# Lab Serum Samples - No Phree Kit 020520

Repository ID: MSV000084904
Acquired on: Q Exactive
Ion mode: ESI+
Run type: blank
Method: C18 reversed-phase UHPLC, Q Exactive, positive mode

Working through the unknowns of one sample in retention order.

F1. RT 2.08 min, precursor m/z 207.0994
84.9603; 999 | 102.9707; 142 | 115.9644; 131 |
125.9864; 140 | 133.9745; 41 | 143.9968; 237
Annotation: Ion formula probably C10H16NaO3+. Possibly formed in the source. Much of the strong signal is not assigned to this ion.

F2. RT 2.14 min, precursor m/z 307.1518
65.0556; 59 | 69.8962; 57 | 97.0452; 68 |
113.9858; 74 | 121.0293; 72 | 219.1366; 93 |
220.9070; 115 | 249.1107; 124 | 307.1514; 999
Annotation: Ion formula probably C15H24NaO5+.

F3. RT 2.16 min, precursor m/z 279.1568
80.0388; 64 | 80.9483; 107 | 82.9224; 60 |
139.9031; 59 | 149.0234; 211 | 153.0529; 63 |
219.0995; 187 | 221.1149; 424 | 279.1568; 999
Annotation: Ion formula probably C14H24NaO4+.

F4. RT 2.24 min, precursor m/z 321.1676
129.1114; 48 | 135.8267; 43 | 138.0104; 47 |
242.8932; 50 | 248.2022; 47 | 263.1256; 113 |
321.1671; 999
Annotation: Ion formula probably C16H26NaO5+. This scan alone may not settle the call.

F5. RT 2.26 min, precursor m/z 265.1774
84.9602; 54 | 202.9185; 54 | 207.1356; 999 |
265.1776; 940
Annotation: Ion formula probably C14H26NaO3+.

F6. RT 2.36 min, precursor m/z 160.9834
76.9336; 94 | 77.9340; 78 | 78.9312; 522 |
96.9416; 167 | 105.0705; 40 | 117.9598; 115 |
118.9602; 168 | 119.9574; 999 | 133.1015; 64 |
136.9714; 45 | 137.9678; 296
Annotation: Reads as inorganic or metal-containing ion.

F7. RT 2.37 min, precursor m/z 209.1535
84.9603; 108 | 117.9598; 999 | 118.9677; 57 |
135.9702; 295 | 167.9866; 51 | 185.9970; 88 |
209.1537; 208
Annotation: Ion formula probably C13H21O2+. This ion alone may not settle the call. Much of the strong signal is not assigned to this ion.

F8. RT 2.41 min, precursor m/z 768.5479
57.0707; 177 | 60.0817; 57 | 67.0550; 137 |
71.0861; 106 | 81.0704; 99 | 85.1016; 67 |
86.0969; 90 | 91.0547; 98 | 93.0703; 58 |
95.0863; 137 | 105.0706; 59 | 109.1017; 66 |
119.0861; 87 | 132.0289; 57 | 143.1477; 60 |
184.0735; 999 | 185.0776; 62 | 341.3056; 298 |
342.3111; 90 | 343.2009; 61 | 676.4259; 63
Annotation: Fragments with one fitting formula: 95.0863 C7H11+, 81.0704 C6H9+, 71.0861 C5H11+. No confident formula. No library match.

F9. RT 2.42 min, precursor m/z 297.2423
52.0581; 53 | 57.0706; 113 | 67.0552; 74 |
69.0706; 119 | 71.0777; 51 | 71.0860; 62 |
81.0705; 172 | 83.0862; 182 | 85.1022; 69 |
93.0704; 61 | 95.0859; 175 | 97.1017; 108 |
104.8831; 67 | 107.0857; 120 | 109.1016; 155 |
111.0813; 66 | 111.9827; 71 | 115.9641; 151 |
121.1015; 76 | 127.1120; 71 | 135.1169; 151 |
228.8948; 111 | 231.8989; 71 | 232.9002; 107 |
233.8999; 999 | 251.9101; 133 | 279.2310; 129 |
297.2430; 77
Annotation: Ion formula C18H33O3+; adduct and structure open.

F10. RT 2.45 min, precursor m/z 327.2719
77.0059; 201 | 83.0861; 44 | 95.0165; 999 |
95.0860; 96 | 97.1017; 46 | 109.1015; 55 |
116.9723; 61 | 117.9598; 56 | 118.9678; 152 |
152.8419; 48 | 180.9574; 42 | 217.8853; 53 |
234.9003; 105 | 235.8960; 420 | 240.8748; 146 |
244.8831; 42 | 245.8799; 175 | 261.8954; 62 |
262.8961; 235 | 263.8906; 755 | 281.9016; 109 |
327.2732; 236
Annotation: Fragments with one fitting formula: 109.1015 C8H13+, 95.0860 C7H11+. No confident formula. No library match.

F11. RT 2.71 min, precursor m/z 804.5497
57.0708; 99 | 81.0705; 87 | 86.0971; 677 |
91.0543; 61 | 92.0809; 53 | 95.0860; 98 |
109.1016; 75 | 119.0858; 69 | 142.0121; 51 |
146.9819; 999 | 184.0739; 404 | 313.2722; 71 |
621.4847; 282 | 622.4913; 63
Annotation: Likely formula C44H80NO8P ([M+Na]+, ion C44H80NNaO8P+). Likely class: Glycerophospholipids.

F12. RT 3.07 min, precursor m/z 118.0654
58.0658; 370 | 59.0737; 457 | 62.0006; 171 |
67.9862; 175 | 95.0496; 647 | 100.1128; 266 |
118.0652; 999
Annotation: Ion formula C8H8N+; adduct and structure open.

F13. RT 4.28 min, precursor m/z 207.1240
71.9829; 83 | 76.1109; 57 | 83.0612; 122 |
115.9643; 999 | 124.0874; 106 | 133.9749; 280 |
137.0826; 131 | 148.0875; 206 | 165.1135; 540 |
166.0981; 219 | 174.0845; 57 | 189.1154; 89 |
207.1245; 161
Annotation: Losses from the precursor: C2H2O to 165.1135. Ion formula C10H15N4O+; adduct and structure open.

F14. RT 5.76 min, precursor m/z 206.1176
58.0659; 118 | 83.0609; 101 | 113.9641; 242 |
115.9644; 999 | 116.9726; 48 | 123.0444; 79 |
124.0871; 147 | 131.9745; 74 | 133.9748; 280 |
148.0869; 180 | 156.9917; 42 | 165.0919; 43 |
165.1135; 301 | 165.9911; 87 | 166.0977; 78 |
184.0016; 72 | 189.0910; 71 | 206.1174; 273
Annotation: Ion formula probably C12H16NO2+. This spectrum alone may not be enough to confirm it. Much of the strong signal is not assigned to this ion.

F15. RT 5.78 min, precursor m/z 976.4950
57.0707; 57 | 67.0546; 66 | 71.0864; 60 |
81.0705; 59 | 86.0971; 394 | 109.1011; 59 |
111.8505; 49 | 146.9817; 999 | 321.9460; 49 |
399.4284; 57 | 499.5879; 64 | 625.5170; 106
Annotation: Fragments with one fitting formula: 86.0971 C5H12N+, 81.0705 C6H9+, 67.0546 C5H7+. Commonly read as 86.0971 (leucine or isoleucine immonium), though other structures fit. No confident formula. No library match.
